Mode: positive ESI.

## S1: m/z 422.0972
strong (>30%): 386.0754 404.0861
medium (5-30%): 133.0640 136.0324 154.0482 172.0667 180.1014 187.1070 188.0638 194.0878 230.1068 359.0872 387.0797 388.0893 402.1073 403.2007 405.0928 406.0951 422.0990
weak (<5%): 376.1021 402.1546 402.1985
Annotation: Losses from the precursor: H2O to 404.0861, 2 H2O to 386.0754. Formula candidates: C21H16N3O7+ (77% of fragment height); C18H17FN3O8+ (84% of fragment height). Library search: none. Retention time: 4.6 min.

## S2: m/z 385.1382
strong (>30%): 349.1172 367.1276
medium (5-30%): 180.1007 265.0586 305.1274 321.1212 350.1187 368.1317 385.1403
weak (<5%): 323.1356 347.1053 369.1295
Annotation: Losses from the precursor: H2O to 367.1276, 2 H2O to 349.1172. Formula candidates: C18H20F3N2O4+ (87% of fragment height). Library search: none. Retention time: 4.6 min.

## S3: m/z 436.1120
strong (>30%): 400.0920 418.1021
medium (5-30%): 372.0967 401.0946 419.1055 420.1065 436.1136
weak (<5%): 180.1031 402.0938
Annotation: Losses from the precursor: H2O to 418.1021, 2 H2O to 400.0920. Formula: undetermined. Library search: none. Retention time: 4.6 min.

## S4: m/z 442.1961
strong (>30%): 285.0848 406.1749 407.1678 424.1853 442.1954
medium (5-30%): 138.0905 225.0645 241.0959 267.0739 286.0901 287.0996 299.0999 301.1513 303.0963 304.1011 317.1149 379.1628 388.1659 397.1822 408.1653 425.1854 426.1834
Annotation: Ion C23H28N3O6+, likely [M+H]+ of C23H27N3O6; structure open. Retention time: 4.6 min.
Peaks:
  138.0905: C8H12NO+
  225.0645: C13H9N2O2+
  241.0959: C14H13N2O2+
  267.0739: C15H11N2O3+
  285.0848: C15H13N2O4+
  287.0996: C15H15N2O4+
  299.0999: C16H15N2O4+
  301.1513: C17H21N2O3+
  303.0963: C15H15N2O5+
  317.1149: C21H17O3+
  379.1628: C22H23N2O4+
  388.1659: C23H22N3O3+
  406.1749: C23H24N3O4+
  424.1853: C23H26N3O5+
  442.1954: C23H28N3O6+ (precursor)

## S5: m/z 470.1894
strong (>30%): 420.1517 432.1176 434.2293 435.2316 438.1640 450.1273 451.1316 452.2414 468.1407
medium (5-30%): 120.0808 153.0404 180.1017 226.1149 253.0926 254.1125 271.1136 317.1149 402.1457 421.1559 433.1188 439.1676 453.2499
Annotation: Losses from the precursor: CH4O to 438.1640. Small ions: 120.0808 C8H10N+. Possible markers: 120.0808 (phenylalanine immonium). Formula: undetermined. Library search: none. Retention time: 4.6 min.

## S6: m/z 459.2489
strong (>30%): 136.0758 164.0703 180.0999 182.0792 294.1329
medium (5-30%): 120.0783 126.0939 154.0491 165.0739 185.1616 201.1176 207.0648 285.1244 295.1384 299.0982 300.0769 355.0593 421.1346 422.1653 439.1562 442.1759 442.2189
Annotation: Formula candidates: C25H35N2O6+ (73% of fragment height). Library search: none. Retention time: 4.7 min.

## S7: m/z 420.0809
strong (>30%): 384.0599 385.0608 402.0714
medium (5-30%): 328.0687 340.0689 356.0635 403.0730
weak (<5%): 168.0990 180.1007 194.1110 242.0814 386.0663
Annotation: Ion C21H14N3O7+, likely [M+H]+ of C21H13N3O7; structure open. Retention time: 4.7 min.
Peaks:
  328.0687: C19H10N3O3+
  402.0714: C21H12N3O6+

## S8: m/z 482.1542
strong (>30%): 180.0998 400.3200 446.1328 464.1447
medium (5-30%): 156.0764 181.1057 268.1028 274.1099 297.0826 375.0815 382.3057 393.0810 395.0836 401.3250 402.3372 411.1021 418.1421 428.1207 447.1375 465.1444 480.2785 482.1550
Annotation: Losses from the precursor: H2O to 464.1447, 2 H2O to 446.1328, 3 H2O to 428.1207. Formula: undetermined. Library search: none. Retention time: 4.8 min.

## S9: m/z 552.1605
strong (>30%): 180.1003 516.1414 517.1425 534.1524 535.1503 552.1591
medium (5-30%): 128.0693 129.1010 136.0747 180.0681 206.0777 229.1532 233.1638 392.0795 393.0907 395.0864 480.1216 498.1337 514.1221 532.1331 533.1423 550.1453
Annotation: Losses from the precursor: H2O to 534.1524, 2 H2O to 516.1414. Formula candidates: C24H27FN3O11+ (94% of fragment height); C27H26N3O10+ (94% of fragment height). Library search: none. Retention time: 4.8 min.

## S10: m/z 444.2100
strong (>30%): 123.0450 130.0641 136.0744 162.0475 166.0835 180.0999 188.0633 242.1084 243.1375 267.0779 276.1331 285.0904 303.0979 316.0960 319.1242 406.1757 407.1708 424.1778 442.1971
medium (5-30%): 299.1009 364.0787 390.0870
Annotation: Formula: undetermined. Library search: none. Retention time: 4.8 min.

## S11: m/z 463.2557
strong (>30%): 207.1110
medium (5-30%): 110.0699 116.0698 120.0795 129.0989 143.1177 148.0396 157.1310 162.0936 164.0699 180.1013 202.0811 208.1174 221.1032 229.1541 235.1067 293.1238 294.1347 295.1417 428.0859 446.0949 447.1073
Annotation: Small ions: 116.0698 C5H10NO2+. Formula: undetermined. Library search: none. Retention time: 4.8 min.

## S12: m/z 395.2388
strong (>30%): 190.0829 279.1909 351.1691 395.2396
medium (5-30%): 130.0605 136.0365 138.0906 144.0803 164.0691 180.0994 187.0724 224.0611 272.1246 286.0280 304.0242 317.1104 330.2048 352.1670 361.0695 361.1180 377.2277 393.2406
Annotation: Losses from the precursor: H2O to 377.2277. Small ions: 144.0803 C10H10N+. Formula: undetermined. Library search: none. Retention time: 4.8 min.

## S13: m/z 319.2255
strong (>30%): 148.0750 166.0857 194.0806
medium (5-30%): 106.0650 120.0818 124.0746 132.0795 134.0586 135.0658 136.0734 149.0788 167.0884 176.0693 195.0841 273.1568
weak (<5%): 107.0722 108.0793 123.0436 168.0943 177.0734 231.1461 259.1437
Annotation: Ion formula probably C20H31O3+. The call may need more than this one scan. Much of the strong signal is not assigned to this ion. Retention time: 4.8 min.

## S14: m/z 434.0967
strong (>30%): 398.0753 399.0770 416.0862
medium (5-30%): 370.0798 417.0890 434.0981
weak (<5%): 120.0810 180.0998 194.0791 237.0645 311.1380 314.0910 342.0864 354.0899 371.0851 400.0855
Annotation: Losses from the precursor: H2O to 416.0862, 2 H2O to 398.0753. Formula: undetermined. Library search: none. Retention time: 4.9 min.

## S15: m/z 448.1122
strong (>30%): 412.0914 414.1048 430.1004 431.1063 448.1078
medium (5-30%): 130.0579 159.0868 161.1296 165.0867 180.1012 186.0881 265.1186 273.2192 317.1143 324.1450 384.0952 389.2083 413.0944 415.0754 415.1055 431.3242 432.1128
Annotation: Losses from the precursor: H2O to 430.1004, 2 H2O to 412.0914, CH2O2 + H2O to 384.0952. Formula candidates: C20H24ClNNaO7+ (81% of fragment height). Top candidate: [M+Na]+ of C20H24ClNO7. If C20H24ClNNaO7+: assigned ions: 430.1004 C20H22ClNNaO6+, 384.0952 C19H20ClNNaO4+, 186.0881 C10H13NNaO+, 180.1012 C10H14NO2+, 165.0867 C8H14NaO2+. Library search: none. Retention time: 4.9 min.

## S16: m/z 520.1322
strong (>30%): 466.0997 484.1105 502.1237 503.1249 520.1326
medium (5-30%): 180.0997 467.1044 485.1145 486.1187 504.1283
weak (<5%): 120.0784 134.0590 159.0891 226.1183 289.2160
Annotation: Losses from the precursor: H2O to 502.1237, 2 H2O to 484.1105, 3 H2O to 466.0997. Formula: undetermined. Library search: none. Retention time: 4.9 min.

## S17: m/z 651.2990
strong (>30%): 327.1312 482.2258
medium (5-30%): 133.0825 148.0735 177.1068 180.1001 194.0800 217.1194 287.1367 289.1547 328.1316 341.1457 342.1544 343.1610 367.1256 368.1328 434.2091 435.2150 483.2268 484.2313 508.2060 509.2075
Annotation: Ion C34H43N4O9+, likely [M+H]+ of C34H42N4O9; structure open. Retention time: 4.9 min.
Peaks:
  180.1001: C10H14NO2+
  194.0800: C10H12NO3+
  287.1367: C16H19N2O3+
  327.1312: C18H19N2O4+
  342.1544: C16H24NO7+
  368.1328: C17H22NO8+
  434.2091: C18H32N3O9+
  435.2150: C27H31O5+

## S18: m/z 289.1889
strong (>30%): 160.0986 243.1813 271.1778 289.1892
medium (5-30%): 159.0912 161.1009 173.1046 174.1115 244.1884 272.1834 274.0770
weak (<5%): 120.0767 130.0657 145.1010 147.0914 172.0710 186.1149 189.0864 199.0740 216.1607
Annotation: Ion C17H25N2O2+, likely [M+H]+ of C17H24N2O2; structure open. Retention time: 5.0 min.
Peaks:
  159.0912: C10H11N2+
  271.1778: C17H23N2O+
  289.1892: C17H25N2O2+ (precursor)

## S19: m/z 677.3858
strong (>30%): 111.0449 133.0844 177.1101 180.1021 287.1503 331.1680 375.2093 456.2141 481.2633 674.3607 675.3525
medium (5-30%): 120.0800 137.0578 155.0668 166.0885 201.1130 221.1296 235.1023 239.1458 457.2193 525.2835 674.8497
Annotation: Small ions: 120.0800 C8H10N+, 111.0449 C6H7O2+. Possible markers: 120.0800 (phenylalanine immonium). Formula: undetermined. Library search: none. Retention time: 5.0 min.

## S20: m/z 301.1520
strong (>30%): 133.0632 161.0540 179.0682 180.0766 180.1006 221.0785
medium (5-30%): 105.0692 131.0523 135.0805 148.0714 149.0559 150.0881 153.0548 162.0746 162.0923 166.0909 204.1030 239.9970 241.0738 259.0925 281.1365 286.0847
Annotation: Small ions: 105.0692 C8H9+. Formula: undetermined. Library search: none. Retention time: 5.0 min.

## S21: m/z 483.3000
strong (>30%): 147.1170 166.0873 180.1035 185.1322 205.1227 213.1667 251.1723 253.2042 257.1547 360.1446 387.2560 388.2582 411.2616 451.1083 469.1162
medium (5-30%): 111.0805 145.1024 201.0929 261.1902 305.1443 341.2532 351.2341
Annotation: Small ions: 147.1170 C11H15+. Formula: undetermined. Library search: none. Retention time: 5.2 min.

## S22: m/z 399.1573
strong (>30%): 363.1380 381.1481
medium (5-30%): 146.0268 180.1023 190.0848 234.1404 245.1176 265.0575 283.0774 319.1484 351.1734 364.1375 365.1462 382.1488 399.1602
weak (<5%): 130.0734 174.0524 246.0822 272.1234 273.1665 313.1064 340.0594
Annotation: Losses from the precursor: H2O to 381.1481, 2 H2O to 363.1380. Formula candidates: C18H27N2O6S+ (82% of fragment height). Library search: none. Retention time: 5.2 min.

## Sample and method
Organism: Homo sapiens
Instrument: maXis
Study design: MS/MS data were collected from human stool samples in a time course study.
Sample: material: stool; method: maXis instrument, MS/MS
Data set: Human Stool Study from Human Stool
Accession: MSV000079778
